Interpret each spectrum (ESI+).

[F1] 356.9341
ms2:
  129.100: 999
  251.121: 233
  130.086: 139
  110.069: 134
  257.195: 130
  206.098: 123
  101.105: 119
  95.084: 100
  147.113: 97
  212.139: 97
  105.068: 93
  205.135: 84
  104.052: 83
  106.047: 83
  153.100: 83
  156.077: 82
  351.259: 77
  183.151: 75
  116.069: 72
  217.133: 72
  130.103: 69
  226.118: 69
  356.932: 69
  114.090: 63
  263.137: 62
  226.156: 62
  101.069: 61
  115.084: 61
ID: Small ions: 116.069 C5H10NO2+, 115.084 C5H11N2O+, 106.047 C3H8NO3+, 101.105 C5H13N2+, 101.069 C4H9N2O+. No formula scored well. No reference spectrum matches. RT = 243 s

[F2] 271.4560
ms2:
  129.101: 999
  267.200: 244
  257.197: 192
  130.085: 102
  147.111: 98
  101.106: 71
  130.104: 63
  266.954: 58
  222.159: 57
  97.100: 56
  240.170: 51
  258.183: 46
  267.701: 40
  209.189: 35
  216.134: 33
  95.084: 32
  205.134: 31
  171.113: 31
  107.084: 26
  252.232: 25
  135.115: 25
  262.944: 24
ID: No formula scored well. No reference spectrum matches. RT = 270 s

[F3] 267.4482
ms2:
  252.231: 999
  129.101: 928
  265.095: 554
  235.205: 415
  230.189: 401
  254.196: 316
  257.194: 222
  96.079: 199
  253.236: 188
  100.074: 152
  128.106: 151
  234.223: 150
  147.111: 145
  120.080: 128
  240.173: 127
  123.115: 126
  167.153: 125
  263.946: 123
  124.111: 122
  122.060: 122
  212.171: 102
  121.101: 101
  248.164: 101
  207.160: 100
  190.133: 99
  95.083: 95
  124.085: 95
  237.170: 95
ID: No formula scored well. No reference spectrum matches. RT = 293 s

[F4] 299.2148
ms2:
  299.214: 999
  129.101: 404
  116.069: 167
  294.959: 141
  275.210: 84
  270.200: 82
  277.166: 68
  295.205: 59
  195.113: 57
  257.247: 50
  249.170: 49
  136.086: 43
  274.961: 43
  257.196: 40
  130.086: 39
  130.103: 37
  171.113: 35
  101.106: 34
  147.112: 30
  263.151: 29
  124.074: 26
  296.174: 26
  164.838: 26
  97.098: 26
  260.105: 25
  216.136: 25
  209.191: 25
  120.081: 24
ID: Small ions: 101.106 C5H13N2+. No formula scored well. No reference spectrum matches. RT = 297 s

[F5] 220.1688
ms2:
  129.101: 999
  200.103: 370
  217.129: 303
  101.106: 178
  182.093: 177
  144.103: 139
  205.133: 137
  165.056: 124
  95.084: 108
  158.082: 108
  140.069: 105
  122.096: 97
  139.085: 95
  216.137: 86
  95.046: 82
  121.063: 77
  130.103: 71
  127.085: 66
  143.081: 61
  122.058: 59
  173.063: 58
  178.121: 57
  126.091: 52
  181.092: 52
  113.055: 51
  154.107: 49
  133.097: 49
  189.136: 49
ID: Small ions: 122.096 C8H12N+. No formula scored well. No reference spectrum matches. RT = 298 s

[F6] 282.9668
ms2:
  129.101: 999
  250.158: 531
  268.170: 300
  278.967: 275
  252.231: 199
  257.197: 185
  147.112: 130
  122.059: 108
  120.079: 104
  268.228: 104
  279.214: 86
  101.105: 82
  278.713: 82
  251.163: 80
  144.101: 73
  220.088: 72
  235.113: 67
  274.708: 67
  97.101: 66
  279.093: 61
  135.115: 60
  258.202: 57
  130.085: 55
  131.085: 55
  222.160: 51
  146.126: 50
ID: No formula scored well. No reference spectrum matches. RT = 324 s

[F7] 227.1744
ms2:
  208.205: 999
  110.094: 504  # C7H12N+
  115.085: 253  # C5H11N2O+
  95.083: 179  # C7H11+
  97.086: 174
  96.080: 168  # C6H10N+
  209.209: 154
  98.095: 144  # C6H12N+
  129.101: 110  # C6H13N2O+
  114.090: 109  # C6H12NO+
  181.095: 64
  122.095: 62  # C8H12N+
  111.078: 52  # C7H11O+
  165.055: 48
  116.089: 42
  130.063: 42
  144.079: 40
  121.099: 38
  101.105: 37
  124.111: 35
  180.174: 33
  107.070: 32
  105.069: 31
  128.069: 31
  182.152: 31
  136.113: 30
  100.929: 28
  103.052: 27
ID: Likely formula C12H22N2O2 ([M+H]+, ion C12H23N2O2+). Class: Carboxylic acids and derivatives. This scan alone may not settle the call. RT = 341 s.
Chance of each structure for C12H22N2O2 [M+H]+: 0.11 CCC(C)CCC(=O)NC1CCCNC1=O (in silico) | 0.89 not listed

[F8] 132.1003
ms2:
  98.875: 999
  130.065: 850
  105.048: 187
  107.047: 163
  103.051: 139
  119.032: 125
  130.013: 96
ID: Best ion formula, uncertain: C6H14NO2+. Much of the strong signal is not assigned to this ion. RT = 362 s

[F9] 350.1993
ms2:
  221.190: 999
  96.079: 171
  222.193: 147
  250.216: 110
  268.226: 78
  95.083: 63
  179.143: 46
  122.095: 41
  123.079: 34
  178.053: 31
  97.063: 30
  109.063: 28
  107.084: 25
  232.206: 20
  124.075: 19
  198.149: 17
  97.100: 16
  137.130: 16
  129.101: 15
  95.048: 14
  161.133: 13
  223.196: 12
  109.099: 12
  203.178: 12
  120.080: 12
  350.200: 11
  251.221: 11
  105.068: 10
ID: Tentative formulas, best first: C16H32NO5S+ (score 0.09, explains 90%). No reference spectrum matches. RT = 369 s

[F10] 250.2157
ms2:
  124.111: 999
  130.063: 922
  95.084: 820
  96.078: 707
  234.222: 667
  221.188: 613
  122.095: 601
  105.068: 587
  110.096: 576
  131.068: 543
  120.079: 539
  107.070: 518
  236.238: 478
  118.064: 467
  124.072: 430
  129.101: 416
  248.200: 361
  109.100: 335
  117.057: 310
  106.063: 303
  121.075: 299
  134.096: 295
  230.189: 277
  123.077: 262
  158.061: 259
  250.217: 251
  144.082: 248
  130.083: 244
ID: Best ion formula, uncertain: C16H28NO+. RT = 369 s

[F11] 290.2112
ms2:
  96.079: 999  # C6H10N+
  98.094: 593  # C6H12N+
  272.200: 540  # C18H26NO+
  114.090: 460  # C6H12NO+
  131.084: 387  # C10H11+
  124.110: 386  # C8H14N+
  254.190: 335  # C18H24N+
  290.211: 282  # C18H28NO2+ precursor
  268.227: 221
  95.084: 197  # C7H11+
  122.095: 155  # C8H12N+
  221.189: 139  # C15H25O+
  97.082: 132
  255.175: 131
  273.203: 107
  250.216: 106
  124.074: 104  # C7H10NO+
  286.237: 89
  126.090: 79  # C7H12NO+
  129.101: 77
  117.069: 71  # C9H9+
  287.240: 70
  129.068: 70  # C10H9+
  269.231: 64
  111.079: 61  # C7H11O+
  232.204: 61  # C16H26N+
  132.085: 59
  157.099: 58  # C12H13+
ID: Likely formula C18H27NO2 ([M+H]+, ion C18H28NO2+). RT = 375 s

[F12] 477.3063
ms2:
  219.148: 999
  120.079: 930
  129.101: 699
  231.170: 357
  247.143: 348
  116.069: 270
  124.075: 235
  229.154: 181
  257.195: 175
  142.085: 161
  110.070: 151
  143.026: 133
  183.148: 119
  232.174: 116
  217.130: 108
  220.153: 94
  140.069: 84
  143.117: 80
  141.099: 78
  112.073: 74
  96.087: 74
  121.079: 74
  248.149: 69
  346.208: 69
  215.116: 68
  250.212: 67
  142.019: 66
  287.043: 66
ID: Small ions: 116.069 C5H10NO2+. No formula scored well. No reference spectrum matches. RT = 376 s

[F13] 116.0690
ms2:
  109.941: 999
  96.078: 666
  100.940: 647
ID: Best ion formula, uncertain: C5H10NO2+. Much of the strong signal is not assigned to this ion. RT = 380 s

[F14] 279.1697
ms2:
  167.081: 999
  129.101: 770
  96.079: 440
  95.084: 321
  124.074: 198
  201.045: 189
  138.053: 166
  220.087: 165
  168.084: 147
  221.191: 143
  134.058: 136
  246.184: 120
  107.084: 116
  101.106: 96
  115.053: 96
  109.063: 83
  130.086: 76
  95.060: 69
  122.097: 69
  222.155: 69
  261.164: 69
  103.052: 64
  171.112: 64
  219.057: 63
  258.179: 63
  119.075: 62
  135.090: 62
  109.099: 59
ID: Small ions: 122.097 C8H12N+, 101.106 C5H13N2+. Tentative formulas, best first: C15H23N2O3+ (score 0.21, explains 71%). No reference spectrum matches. RT = 383 s

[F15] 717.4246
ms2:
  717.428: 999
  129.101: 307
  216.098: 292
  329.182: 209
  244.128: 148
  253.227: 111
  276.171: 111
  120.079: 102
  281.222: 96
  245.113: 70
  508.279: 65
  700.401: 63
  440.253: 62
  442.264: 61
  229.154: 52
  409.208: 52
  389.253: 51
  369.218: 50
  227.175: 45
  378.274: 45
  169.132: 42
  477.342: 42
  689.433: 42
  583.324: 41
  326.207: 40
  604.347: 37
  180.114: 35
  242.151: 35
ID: Tentative formulas, best first: C34H61N4O12+ (score 0.29, explains 100%); C46H57N2O5+ (score 0.08, explains 96%). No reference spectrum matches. RT = 391 s

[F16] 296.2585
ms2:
  96.079: 999  # C6H10N+
  235.205: 920  # C16H27O+
  114.090: 548  # C6H12NO+
  95.084: 450  # C7H11+
  282.242: 413  # C17H32NO2+
  264.231: 172  # C17H30NO+
  253.215: 164  # C16H29O2+
  109.099: 121  # C8H13+
  122.095: 87  # C8H12N+
  246.221: 87  # C17H28N+
  236.208: 73
  124.111: 72  # C8H14N+
  97.063: 68  # C6H9O+
  107.084: 66  # C8H11+
  140.106: 59  # C8H14NO+
  221.188: 54  # C15H25O+
  124.075: 54  # C7H10NO+
  151.146: 52  # C11H19+
  123.079: 45  # C8H11O+
  169.158: 44  # C11H21O+
  109.064: 42  # C7H9O+
  105.069: 41  # C8H9+
  193.158: 39
  142.085: 36
  217.195: 36
  175.148: 36
  135.116: 35
  296.258: 34  # C18H34NO2+ precursor
ID: Best ion formula, uncertain: C18H34NO2+. This ion alone may not settle the call. RT = 417 s

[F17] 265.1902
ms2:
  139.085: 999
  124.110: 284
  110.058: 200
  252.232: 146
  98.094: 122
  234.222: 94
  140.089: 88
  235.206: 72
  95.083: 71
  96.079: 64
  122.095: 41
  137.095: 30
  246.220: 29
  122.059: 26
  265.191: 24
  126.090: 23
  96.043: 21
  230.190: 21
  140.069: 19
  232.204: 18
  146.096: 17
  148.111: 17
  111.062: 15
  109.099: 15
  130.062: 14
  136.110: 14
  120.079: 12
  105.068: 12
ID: Small ions: 98.094 C6H12N+. Tentative formulas, best first: C15H25N2O2+ (score 0.23, explains 70%). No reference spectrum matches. RT = 449 s

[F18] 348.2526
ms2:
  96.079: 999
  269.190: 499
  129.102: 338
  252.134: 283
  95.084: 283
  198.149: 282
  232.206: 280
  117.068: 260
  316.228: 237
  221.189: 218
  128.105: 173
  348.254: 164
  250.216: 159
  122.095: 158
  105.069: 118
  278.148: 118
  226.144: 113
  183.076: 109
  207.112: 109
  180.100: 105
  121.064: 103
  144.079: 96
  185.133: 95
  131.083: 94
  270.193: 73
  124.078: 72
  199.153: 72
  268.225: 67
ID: Precursor loses CH4O to 316.228. No formula scored well. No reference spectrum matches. RT = 450 s

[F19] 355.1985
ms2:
  144.079: 999  # C10H10N+
  268.108: 286
  311.163: 194  # C20H23O3+
  312.169: 169
  145.083: 112
  269.111: 50
  240.113: 39
  313.173: 34
  241.133: 31
  117.068: 29
  171.091: 25
  143.072: 18
  199.086: 17
  130.063: 15
ID: Best ion formula, uncertain: C21H27N2O3+. Class: Indoles and derivatives. RT = 451 s

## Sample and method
Source: Xenorhabdus
MS platform: impact
Preparation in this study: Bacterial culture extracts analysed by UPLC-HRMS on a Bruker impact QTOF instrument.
Title: Xenorhabdus Photorhabdus GoetheUni
Repository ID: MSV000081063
